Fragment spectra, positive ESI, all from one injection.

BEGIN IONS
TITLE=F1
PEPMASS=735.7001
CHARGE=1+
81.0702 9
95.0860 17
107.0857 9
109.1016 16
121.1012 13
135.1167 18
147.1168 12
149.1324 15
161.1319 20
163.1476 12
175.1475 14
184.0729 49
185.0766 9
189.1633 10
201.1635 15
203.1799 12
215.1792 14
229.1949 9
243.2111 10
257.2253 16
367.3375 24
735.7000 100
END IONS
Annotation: Small ions: 149.1324 C11H17+, 147.1168 C11H15+, 135.1167 C10H15+, 121.1012 C9H13+, 109.1016 C8H13+, 107.0857 C8H11+, 95.0860 C7H11+, 81.0702 C6H9+. Elutes at 19.2 min. CE 25.

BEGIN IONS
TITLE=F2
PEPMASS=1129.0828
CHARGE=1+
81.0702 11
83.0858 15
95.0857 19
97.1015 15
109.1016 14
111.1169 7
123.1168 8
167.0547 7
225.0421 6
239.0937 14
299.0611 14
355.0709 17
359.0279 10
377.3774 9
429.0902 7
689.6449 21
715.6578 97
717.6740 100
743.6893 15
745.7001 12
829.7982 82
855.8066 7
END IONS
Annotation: Small ions: 123.1168 C9H15+, 111.1169 C8H15+, 109.1016 C8H13+, 97.1015 C7H13+, 95.0857 C7H11+, 83.0858 C6H11+, 81.0702 C6H9+. Elutes at 19.2 min. CE 25.

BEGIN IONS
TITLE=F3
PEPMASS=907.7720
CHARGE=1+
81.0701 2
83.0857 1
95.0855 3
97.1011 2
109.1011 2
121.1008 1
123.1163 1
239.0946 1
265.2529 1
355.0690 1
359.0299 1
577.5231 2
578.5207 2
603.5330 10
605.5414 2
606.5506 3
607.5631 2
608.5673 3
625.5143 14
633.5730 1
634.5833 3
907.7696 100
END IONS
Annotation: The ion is C57H104NaO6+. Elutes at 19.2 min. CE 25.

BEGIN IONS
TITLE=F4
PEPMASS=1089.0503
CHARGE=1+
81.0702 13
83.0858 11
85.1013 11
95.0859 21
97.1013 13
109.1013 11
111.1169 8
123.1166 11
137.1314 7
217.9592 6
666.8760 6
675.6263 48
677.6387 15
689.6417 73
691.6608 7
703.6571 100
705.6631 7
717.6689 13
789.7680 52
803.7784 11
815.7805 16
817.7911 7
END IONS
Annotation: Small ions: 123.1166 C9H15+, 111.1169 C8H15+, 109.1013 C8H13+, 97.1013 C7H13+, 95.0859 C7H11+, 85.1013 C6H13+, 83.0858 C6H11+, 81.0702 C6H9+. Elutes at 19.3 min. CE 25.

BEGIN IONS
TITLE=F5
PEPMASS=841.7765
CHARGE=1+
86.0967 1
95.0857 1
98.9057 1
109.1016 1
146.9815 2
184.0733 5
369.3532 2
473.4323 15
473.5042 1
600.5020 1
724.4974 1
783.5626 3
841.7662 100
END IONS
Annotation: Small ions: 109.1016 C8H13+, 95.0857 C7H11+, 86.0967 C5H12N+. Elutes at 19.3 min. CE 25.

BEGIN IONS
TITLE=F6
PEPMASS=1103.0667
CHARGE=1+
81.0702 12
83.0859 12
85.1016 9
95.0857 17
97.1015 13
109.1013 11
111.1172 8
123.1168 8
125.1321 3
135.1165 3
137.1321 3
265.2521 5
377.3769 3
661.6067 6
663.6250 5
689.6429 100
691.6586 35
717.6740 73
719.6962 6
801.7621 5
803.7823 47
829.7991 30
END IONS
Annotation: Small ions: 123.1168 C9H15+, 111.1172 C8H15+, 109.1013 C8H13+, 97.1015 C7H13+, 95.0857 C7H11+, 85.1016 C6H13+, 83.0859 C6H11+, 81.0702 C6H9+. Elutes at 19.3 min. CE 25.

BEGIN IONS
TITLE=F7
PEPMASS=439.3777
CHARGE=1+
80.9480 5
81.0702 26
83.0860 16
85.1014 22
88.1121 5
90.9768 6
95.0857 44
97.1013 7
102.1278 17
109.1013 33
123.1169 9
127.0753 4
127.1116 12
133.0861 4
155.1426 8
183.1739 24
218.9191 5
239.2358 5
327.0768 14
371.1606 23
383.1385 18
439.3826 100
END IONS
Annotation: Small ions: 155.1426 C10H19O+, 133.0861 C6H13O3+, 127.1116 C8H15O+, 127.0753 C7H11O2+, 123.1169 C9H15+, 109.1013 C8H13+, 102.1278 C6H16N+, 97.1013 C7H13+, 95.0857 C7H11+, 88.1121 C5H14N+, 85.1014 C6H13+, 83.0860 C6H11+, 81.0702 C6H9+. Elutes at 19.3 min. CE 25.

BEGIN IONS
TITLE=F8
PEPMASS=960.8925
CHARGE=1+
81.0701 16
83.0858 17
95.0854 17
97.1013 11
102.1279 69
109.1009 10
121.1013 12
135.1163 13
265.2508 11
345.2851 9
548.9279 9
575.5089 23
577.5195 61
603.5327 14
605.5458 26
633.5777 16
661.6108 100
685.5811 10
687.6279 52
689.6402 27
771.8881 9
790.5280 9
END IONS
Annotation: The ion is C61H118NO6+. Confidence 1.00. Elutes at 19.3 min. CE 25.
Fragment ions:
- 81.0701 C6H9+
- 83.0858 C6H11+
- 95.0854 C7H11+
- 97.1013 C7H13+
- 109.1009 C8H13+
- 121.1013 C9H13+
- 135.1163 C10H15+
- 577.5195 C37H69O4+
- 687.6279 C45H83O4+

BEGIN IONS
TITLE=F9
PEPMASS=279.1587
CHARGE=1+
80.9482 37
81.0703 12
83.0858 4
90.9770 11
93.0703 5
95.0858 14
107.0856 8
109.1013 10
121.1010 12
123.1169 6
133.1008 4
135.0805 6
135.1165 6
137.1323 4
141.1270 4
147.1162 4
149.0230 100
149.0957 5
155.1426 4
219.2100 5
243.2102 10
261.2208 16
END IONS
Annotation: Ion C16H23O4+, likely [M+H]+ of C16H22O4; structure open. Confidence 1.00. The spectrum may be mixed. Elutes at 19.3 min. CE 25.
Fragment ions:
- 81.0703 C6H9+
- 83.0858 C6H11+
- 93.0703 C7H9+
- 95.0858 C7H11+
- 107.0856 C8H11+
- 109.1013 C8H13+
- 121.1010 C9H13+
- 123.1169 C9H15+
- 135.0805 C9H11O+
- 135.1165 C10H15+
- 141.1270 C9H17O+
- 149.0230 C8H5O3+
- 149.0957 C10H13O+
Ranked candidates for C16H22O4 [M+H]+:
- Dibutyl phthalate, CCCCOC(=O)c1ccccc1C(=O)OCCCC: 0.30
- Dibutyl terephthalate, CCCCOC(=O)c1ccc(C(=O)OCCCC)cc1: 0.09
- Diisobutyl phthalate, CC(C)COC(=O)c1ccccc1C(=O)OCC(C)C: 0.06
- di-sec-butyl phthalate, CCC(C)OC(=O)c1ccccc1C(=O)OC(C)CC: 0.05
- bis(2-methylpropyl) benzene-1,4-dicarboxylate, CC(C)COC(=O)c1ccc(C(=O)OCC(C)C)cc1: 0.04
- not listed: 0.46

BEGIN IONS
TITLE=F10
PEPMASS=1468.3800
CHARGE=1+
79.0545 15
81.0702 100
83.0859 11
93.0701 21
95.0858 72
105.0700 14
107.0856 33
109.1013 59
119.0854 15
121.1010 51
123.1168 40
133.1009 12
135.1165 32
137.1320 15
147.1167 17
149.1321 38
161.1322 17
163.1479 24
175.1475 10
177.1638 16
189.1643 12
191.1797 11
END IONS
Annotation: Small ions: 163.1479 C12H19+, 161.1322 C12H17+, 149.1321 C11H17+, 147.1167 C11H15+, 137.1320 C10H17+, 135.1165 C10H15+, 133.1009 C10H13+, 123.1168 C9H15+, 121.1010 C9H13+, 119.0854 C9H11+, 109.1013 C8H13+, 107.0856 C8H11+, 105.0700 C8H9+, 95.0858 C7H11+, 93.0701 C7H9+, 83.0859 C6H11+, 81.0702 C6H9+, 79.0545 C6H7+. Elutes at 19.3 min. CE 25.

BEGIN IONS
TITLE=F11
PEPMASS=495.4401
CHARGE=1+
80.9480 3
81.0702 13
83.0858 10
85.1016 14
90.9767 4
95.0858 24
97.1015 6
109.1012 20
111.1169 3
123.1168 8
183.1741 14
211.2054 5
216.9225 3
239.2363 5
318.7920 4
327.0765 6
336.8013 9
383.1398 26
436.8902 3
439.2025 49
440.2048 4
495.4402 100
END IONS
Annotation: Best ion formula, uncertain: C31H59O4+. May be an in-source fragment. Confidence 0.56. Elutes at 19.3 min. CE 25.
Fragment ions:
- 81.0702 C6H9+
- 83.0858 C6H11+
- 85.1016 C6H13+
- 95.0858 C7H11+
- 97.1015 C7H13+
- 109.1012 C8H13+
- 111.1169 C8H15+
- 123.1168 C9H15+
- 183.1741 C12H23O+
- 211.2054 C14H27O+
- 239.2363 C16H31O+
- 495.4402 C31H59O4+ precursor

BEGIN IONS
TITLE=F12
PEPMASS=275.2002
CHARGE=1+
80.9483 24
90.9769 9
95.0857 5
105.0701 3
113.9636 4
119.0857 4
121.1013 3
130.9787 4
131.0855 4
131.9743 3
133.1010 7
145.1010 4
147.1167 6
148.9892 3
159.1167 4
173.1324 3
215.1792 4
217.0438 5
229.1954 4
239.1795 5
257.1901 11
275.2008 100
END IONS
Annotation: The ion is C18H27O2+. Confidence 0.97. The spectrum may be mixed. Elutes at 19.3 min. CE 25.
Fragment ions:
- 95.0857 C7H11+
- 105.0701 C8H9+
- 119.0857 C9H11+
- 121.1013 C9H13+
- 131.0855 C10H11+
- 133.1010 C10H13+
- 145.1010 C11H13+
- 147.1167 C11H15+
- 159.1167 C12H15+
- 173.1324 C13H17+
- 215.1792 C16H23+ (C2H4O2 lost)
- 229.1954 C17H25+ (CH2O2 lost)
- 239.1795 C18H23+ (2 H2O lost)
- 257.1901 C18H25O+ (H2O lost)
- 275.2008 C18H27O2+ precursor

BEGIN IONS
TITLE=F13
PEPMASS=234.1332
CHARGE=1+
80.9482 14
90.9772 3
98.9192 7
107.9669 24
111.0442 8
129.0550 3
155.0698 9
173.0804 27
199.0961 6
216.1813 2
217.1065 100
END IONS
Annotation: Likely Lactone G (AA-DEG), O=C1CCCCC(=O)OCCOCCO1 (C10H16O5, [M+NH4]+). Confidence 0.82. Elutes at 19.4 min. CE 25.
Fragment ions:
- 111.0442 C6H7O2+
- 155.0698 C8H11O3+ (C2H9NO2 lost)
- 173.0804 C8H13O4+ (C2H7NO lost)
- 199.0961 C10H15O4+ (H2O + NH3 lost)
- 217.1065 C10H17O5+ (NH3 lost)
Ranked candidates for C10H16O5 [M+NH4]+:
- Lactone G (AA-DEG), O=C1CCCCC(=O)OCCOCCO1: 0.82
- not listed: 0.18

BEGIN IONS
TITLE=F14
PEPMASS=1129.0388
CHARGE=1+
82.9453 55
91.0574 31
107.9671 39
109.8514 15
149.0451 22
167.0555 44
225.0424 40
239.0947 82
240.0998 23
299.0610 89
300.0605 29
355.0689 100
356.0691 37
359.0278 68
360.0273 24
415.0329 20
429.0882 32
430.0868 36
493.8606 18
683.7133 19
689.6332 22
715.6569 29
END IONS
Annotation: Likely siloxane background ion. Confidence 0.95. Elutes at 19.4 min. CE 25.

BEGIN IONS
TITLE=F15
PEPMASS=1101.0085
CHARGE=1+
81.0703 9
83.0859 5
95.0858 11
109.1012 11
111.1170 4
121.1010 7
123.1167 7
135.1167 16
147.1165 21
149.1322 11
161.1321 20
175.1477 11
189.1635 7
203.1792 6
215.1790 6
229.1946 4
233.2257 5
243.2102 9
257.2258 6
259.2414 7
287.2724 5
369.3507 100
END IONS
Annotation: Small ions: 161.1321 C12H17+, 149.1322 C11H17+, 147.1165 C11H15+, 135.1167 C10H15+, 123.1167 C9H15+, 121.1010 C9H13+, 109.1012 C8H13+, 95.0858 C7H11+, 81.0703 C6H9+. Elutes at 19.4 min. CE 25.

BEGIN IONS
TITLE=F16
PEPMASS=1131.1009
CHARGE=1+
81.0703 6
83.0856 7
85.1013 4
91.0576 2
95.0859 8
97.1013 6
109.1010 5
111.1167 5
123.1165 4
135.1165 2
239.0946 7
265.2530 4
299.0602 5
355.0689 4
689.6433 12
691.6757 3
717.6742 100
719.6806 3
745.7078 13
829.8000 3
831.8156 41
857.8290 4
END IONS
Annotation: Small ions: 111.1167 C8H15+, 109.1010 C8H13+, 97.1013 C7H13+, 95.0859 C7H11+, 83.0856 C6H11+, 81.0703 C6H9+. Elutes at 19.4 min. CE 25.

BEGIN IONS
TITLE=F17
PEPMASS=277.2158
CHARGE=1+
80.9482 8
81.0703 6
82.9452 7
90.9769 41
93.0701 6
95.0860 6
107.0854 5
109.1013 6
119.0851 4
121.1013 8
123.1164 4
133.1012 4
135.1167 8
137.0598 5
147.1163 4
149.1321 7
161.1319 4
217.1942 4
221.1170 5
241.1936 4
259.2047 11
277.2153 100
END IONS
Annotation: The ion is C18H29O2+. Elutes at 19.5 min. CE 25.

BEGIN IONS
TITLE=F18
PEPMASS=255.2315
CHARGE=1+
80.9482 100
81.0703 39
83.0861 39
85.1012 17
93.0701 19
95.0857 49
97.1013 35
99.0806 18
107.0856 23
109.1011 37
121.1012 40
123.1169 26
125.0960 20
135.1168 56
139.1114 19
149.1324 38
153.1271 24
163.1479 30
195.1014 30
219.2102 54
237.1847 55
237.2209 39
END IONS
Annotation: The ion is C16H31O2+. Confidence 1.00. Elutes at 19.5 min. CE 25.
Fragment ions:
- 81.0703 C6H9+
- 83.0861 C6H11+
- 85.1012 C6H13+
- 93.0701 C7H9+
- 95.0857 C7H11+
- 97.1013 C7H13+
- 99.0806 C6H11O+
- 107.0856 C8H11+
- 109.1011 C8H13+
- 121.1012 C9H13+
- 123.1169 C9H15+
- 125.0960 C8H13O+
- 135.1168 C10H15+
- 139.1114 C9H15O+
- 153.1271 C10H17O+
- 219.2102 C16H27+ (2 H2O lost)
- 237.2209 C16H29O+ (H2O lost)

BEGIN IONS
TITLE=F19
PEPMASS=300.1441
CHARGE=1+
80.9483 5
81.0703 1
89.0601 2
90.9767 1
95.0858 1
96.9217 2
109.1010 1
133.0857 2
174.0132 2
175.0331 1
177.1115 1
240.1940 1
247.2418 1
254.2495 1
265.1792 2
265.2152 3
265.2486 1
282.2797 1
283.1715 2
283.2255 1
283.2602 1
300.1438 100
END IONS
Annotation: Small ions: 133.0857 C6H13O3+, 109.1010 C8H13+, 95.0858 C7H11+, 89.0601 C4H9O2+, 81.0703 C6H9+. Possible markers: 133.0857 (polyethylene glycol unit), 89.0601 (polyethylene glycol unit). The spectrum may be mixed. Elutes at 19.5 min. CE 25.

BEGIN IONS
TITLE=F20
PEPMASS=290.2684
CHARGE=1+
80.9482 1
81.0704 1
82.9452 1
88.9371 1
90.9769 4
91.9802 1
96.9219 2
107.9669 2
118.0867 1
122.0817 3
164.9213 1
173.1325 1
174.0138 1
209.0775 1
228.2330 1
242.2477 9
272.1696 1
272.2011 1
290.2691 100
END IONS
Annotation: Best ion formula, uncertain: C16H36NO3+. Confidence 0.60. Elutes at 19.5 min. CE 25.
Fragment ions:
- 81.0704 C6H9+
- 118.0867 C5H12NO2+
- 122.0817 C4H12NO3+
- 228.2330 C14H30NO+ (C2H6O2 lost)
- 242.2477 C15H32NO+ (CH4O2 lost)
- 290.2691 C16H36NO3+ precursor
Ranked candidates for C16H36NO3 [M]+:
- dodecyl-hydroxy-bis(2-hydroxyethyl)azanium, CCCCCCCCCCCC[N+](O)(CCO)CCO: 0.30
- not listed: 0.70

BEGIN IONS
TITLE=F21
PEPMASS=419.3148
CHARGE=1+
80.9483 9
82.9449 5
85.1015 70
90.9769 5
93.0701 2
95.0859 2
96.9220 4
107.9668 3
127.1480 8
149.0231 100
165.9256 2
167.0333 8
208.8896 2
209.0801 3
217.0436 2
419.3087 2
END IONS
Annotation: Tentatively Diisononyl phthalate, CC(C)CCCCCCOC(=O)c1ccccc1C(=O)OCCCCCCC(C)C or a related isomer (C26H42O4, [M+H]+). Likely class: Benzene and substituted derivatives. Confidence 0.63. Elutes at 19.5 min. CE 25.
Fragment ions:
- 85.1015 C6H13+
- 127.1480 C9H19+
- 149.0231 C8H5O3+
- 167.0333 C8H7O4+
Ranked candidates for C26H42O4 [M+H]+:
- Diisononyl phthalate, CC(C)CCCCCCOC(=O)c1ccccc1C(=O)OCCCCCCC(C)C: 0.63
- Bis(3,5,5-trimethylhexyl) phthalate, CC(CCOC(=O)c1ccccc1C(=O)OCCC(C)CC(C)(C)C)CC(C)(C)C: 0.04
- not listed: 0.33

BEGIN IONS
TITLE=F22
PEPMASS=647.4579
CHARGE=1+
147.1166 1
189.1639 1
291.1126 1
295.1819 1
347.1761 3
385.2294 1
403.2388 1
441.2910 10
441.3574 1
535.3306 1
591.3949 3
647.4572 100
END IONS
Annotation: Tentatively Irgafos 168, CC(C)(C)c1ccc(OP(Oc2ccc(C(C)(C)C)cc2C(C)(C)C)Oc2ccc(C(C)(C)C)cc2C(C)(C)C)c(C(C)(C)C)c1 or a related isomer (C42H63O3P, [M+H]+). Confidence 0.54. Elutes at 19.5 min. CE 25.
Fragment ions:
- 147.1166 C11H15+
- 189.1639 C14H21+
- 347.1761 C20H28O3P+
- 403.2388 C24H36O3P+
- 591.3949 C38H56O3P+ (C4H8 lost)
- 647.4572 C42H64O3P+ precursor
Ranked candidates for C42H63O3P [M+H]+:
- Irgafos 168, CC(C)(C)c1ccc(OP(Oc2ccc(C(C)(C)C)cc2C(C)(C)C)Oc2ccc(C(C)(C)C)cc2C(C)(C)C)c(C(C)(C)C)c1: 0.40
- tris(3,5-ditert-butylphenyl) phosphite, CC(C)(C)c1cc(OP(Oc2cc(C(C)(C)C)cc(C(C)(C)C)c2)Oc2cc(C(C)(C)C)cc(C(C)(C)C)c2)cc(C(C)(C)C)c1: 0.07
- not listed: 0.53

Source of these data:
Organism or sample type: Homo sapiens
MS platform: ABI Sciex 6600 TripleTOF
Sample: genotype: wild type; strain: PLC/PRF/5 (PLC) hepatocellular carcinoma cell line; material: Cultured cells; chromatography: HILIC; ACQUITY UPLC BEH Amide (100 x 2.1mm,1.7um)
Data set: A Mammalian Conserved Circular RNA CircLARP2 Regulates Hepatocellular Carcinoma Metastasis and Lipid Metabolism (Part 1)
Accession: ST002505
